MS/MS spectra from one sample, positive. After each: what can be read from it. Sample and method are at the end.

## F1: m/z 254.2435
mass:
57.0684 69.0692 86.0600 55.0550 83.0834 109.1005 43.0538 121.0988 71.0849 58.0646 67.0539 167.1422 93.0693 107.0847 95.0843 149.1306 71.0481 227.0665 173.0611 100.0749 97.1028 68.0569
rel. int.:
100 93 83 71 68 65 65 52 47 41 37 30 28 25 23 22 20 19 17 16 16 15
By mass alone: 43.0538 C3H7+. Formula: undetermined. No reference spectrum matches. Eluted at 478 s.

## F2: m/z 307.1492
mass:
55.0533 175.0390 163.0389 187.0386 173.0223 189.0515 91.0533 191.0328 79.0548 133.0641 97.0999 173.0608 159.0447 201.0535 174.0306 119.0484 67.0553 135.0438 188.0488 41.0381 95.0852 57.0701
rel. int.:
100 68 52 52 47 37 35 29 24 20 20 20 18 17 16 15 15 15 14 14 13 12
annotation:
[C4H7+] - [C9H7O3+] - - [C9H10NaO3+] [C7H7+] - [C6H7+] [C9H9O+] - - [C10H7O2+] - - [C8H7O+] - [C8H7O2+] - [C3H5+] [C7H11+] [C4H9+]
Tentative composition C15H24NaO5+. This spectrum alone may not be enough to confirm it. Confidence 0.65. Eluted at 480 s.

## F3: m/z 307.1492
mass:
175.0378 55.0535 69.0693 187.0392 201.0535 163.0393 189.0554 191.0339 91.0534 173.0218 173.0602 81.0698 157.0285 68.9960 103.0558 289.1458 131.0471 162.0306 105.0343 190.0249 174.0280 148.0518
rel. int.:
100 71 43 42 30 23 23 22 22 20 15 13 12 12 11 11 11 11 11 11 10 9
Tentative composition C15H24NaO5+. This spectrum alone may not be enough to confirm it. Eluted at 481 s.

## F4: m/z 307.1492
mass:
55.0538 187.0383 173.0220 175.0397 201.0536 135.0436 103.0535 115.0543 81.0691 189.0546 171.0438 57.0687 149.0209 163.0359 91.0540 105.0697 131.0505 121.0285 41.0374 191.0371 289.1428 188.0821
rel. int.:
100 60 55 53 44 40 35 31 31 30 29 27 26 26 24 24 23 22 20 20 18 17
By mass alone: 115.0543 C9H7+, 105.0697 C8H9+, 103.0535 C8H7+, 91.0540 C7H7+, 81.0691 C6H9+, 57.0687 C4H9+, 55.0538 C4H7+, 41.0374 C3H5+. Formula: undetermined. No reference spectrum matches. Eluted at 483 s.

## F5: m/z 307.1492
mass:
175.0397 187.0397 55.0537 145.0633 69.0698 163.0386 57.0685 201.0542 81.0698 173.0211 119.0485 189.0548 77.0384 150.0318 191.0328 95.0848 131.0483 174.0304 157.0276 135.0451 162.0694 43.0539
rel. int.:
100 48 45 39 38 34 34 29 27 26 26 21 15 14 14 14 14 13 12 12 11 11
Tentative composition C15H24NaO5+. This spectrum alone may not be enough to confirm it. Eluted at 484 s.

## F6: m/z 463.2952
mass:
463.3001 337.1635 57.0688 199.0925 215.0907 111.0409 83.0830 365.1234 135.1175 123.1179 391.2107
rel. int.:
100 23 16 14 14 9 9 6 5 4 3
By mass alone: 135.1175 C10H15+, 57.0688 C4H9+. Formula: undetermined. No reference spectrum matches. Eluted at 485 s.

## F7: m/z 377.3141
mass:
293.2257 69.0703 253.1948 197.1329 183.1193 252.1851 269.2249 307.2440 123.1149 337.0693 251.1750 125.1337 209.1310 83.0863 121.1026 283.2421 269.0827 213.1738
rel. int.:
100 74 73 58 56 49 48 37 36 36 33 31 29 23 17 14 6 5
By mass alone: 83.0863 C6H11+, 69.0703 C5H9+. Tentative formulas, best first: C23H41N2O2+, score 0.13. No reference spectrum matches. Eluted at 485 s.

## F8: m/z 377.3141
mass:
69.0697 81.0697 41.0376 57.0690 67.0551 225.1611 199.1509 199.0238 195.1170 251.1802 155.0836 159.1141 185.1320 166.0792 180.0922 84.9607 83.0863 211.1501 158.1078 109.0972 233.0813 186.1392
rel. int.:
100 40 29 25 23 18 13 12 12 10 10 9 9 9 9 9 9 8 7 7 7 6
By mass alone: 83.0863 C6H11+, 81.0697 C6H9+, 69.0697 C5H9+, 67.0551 C5H7+, 57.0690 C4H9+, 41.0376 C3H5+. Tentative formulas, best first: C23H41N2O2+, score 0.24. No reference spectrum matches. Eluted at 485 s.

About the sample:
Sample origin: Penicillium atrosanguineum
Mass spectrometer: 6545 Q-TOF LC/MS
Preparation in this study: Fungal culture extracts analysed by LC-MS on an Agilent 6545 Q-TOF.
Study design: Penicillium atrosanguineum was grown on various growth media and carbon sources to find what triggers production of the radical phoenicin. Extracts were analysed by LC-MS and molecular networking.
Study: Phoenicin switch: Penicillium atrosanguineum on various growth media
Tags: Penicillium, atrosanguineum, carbon-sources
MassIVE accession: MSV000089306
